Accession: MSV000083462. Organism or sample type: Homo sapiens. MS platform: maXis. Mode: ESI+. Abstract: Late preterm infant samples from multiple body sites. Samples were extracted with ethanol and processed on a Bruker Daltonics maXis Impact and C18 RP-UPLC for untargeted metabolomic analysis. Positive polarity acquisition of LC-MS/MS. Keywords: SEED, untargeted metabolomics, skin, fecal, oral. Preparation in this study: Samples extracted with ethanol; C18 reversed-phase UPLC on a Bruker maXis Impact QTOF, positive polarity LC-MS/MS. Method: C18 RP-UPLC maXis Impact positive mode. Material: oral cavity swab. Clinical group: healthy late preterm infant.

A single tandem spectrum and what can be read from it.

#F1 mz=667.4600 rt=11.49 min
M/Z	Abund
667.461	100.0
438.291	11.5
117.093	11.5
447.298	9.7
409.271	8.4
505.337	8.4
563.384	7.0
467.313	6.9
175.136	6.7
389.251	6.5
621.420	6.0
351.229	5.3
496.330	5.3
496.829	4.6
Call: Losses from the precursor: C2H6O to 621.420.
